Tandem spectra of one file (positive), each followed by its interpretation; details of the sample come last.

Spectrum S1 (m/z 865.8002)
[369.352, 12] [C27H45+]  [377.272, 7]  [437.292, 7] [C25H41O6+]  [563.502, 4]
[565.507, 5]  [566.520, 13]  [577.518, 5]  [578.497, 2]
[578.524, 8]  [579.510, 7] [C35H67N2O4+]  [591.520, 6] [C37H69NO4+•]  [592.502, 3]
[592.542, 10]  [605.553, 2] [C39H73O4+]  [780.545, 2]  [805.584, 6]
[805.641, 33]  [865.793, 100] [precursor]
Annotation: Best ion formula, uncertain: C53H105N2O6+. Another ion of the same compound would help confirm this. (p = 0.64). It comes off at 11.6 min.

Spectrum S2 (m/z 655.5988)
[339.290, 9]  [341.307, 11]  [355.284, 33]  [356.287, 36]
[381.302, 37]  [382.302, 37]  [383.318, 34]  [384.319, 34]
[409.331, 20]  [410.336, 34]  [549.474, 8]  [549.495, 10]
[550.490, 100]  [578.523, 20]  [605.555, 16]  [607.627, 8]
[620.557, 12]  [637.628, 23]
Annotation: Best ion formula, uncertain: C39H79N2O5+. Another ion of the same compound would help confirm this. It comes off at 8.4 min.

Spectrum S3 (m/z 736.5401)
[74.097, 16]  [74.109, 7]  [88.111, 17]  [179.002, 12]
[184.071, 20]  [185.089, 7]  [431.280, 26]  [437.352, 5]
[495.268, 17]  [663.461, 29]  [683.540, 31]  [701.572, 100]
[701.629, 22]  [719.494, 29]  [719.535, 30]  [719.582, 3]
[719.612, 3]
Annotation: Fragments with one fitting formula: 88.111 C5H14N+, 74.097 C4H12N+. No formula scored well. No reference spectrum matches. It comes off at 8.8 min.

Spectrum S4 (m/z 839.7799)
[537.484, 4] [C34H65O4+]  [538.488, 6]  [539.495, 9]  [540.486, 3]
[550.497, 4]  [551.500, 6]  [552.505, 8]  [553.513, 5]
[554.511, 3] [C34H68NO4+]  [564.508, 7]  [565.509, 15]  [566.518, 15] [C35H68NO4+]
[567.527, 5]  [568.531, 4] [C35H70NO4+]  [579.530, 8]  [580.531, 8] [C36H70NO4+]
[593.540, 2]  [839.779, 100] [precursor]
Annotation: Best ion formula, uncertain: C51H103N2O6+. Another ion of the same compound would help confirm this. (p = 0.74). It comes off at 10.5 min.

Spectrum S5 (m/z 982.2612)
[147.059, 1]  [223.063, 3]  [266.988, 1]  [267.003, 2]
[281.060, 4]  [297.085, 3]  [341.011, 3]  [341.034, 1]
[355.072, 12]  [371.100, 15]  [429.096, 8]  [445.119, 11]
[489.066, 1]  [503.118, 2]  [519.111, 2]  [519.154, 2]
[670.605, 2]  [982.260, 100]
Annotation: Likely siloxane background ion. (p = 0.95). It comes off at 8.3 min.

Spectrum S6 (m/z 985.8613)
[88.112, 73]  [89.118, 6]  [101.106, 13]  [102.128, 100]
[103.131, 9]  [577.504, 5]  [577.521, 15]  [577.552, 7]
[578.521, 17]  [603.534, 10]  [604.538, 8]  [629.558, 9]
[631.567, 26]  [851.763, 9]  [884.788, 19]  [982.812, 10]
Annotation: Fragments with one fitting formula: 102.128 C6H16N+, 88.112 C5H14N+. No formula scored well. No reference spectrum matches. It comes off at 10.5 min.

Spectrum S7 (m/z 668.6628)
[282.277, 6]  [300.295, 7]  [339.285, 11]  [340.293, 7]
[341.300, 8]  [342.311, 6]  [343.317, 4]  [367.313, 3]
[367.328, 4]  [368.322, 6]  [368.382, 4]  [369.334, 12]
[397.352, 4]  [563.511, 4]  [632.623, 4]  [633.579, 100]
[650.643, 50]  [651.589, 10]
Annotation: The ion is C42H86NO4+. It comes off at 8.7 min.

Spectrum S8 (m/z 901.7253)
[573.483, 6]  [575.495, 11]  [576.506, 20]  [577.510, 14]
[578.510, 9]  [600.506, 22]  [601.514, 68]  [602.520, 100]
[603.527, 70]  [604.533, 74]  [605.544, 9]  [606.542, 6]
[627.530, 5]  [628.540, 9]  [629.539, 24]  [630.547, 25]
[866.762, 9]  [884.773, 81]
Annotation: The ion is C57H98NaO6+. Another ion of the same compound would help confirm this. It comes off at 10.2 min.

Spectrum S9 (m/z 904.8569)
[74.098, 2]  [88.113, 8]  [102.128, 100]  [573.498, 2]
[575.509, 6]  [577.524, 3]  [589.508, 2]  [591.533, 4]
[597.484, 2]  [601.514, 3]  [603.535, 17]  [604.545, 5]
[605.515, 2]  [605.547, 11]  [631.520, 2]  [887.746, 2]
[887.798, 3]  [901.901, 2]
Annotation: Fragments with one fitting formula: 102.128 C6H16N+, 88.113 C5H14N+. No formula scored well. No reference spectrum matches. It comes off at 10.1 min.

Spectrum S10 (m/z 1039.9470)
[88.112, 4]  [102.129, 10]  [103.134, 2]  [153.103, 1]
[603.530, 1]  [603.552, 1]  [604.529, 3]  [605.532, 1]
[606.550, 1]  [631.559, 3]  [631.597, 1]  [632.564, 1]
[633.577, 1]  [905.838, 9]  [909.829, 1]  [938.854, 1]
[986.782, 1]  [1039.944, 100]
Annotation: Best ion formula, uncertain: C67H124NO6+. The selected precursor is its M+1 isotope peak. (p = 0.67). It comes off at 10.8 min.

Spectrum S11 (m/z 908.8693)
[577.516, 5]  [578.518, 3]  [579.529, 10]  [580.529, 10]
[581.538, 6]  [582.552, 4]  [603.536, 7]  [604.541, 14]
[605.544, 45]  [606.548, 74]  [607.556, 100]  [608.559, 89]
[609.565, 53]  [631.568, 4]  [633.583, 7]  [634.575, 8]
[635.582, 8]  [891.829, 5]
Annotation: The ion is C57H114NO6+. It comes off at 10.8 min.

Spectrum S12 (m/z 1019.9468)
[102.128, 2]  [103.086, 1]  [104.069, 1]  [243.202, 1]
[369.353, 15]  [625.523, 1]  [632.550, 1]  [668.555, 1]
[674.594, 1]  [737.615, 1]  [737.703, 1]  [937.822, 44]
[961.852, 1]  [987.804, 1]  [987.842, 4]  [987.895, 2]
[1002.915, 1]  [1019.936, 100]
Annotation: Best ion formula, uncertain: C72H123O2+. A better scan would help confirm this. It comes off at 11.0 min.

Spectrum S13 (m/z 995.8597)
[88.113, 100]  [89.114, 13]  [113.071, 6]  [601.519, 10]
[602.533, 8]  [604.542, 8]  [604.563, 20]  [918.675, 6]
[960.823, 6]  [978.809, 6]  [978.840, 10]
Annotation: Fragments with one fitting formula: 113.071 C5H9N2O+, 88.113 C5H14N+. No formula scored well. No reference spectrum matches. It comes off at 10.4 min.

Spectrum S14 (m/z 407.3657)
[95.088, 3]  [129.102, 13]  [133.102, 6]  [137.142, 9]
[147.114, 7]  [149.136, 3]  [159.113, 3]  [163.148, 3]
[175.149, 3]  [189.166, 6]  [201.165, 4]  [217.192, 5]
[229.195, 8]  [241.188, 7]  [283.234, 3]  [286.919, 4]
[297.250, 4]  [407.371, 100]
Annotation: Fragments with one fitting formula: 163.148 C12H19+, 133.102 C10H13+. No formula scored well. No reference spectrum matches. It comes off at 9.0 min.

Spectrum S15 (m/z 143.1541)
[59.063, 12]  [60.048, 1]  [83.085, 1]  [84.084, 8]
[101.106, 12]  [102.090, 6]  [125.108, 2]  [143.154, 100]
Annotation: Best ion formula, uncertain: C8H19N2+. The call may need more than this one scan. It comes off at 9.1 min.

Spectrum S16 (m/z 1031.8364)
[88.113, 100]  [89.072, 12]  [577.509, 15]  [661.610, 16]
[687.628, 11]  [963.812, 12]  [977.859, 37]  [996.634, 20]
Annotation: Best ion formula, uncertain: C65H116KO6+. Another ion of the same compound would help confirm this. It comes off at 11.2 min.

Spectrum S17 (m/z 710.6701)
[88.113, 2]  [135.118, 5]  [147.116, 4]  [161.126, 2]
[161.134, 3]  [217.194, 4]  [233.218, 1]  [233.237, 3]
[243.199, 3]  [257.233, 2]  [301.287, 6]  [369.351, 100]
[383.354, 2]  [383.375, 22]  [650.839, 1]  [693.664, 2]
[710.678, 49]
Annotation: Fragments with one fitting formula: 135.118 C10H15+. Ranked ion formulas (unconfirmed): C44H88NO5+, score 0.39. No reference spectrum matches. It comes off at 11.4 min.

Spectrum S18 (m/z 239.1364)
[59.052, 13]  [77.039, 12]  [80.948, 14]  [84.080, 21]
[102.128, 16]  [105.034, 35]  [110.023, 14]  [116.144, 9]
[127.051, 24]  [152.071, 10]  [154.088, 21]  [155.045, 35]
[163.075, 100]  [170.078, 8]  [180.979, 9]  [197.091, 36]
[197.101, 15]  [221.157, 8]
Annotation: Fragments with one fitting formula: 116.144 C7H18N+, 102.128 C6H16N+, 84.080 C5H10N+. No formula scored well. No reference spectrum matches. It comes off at 12.5 min.

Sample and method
Run type: pooled QC
Method: positive mode QTOF
Dataset: Metabolomics Workbench ST000680 - GNPS - Functional genomics study on Non Alcoholic fatty liver disease (NAFLD) - part III
MassIVE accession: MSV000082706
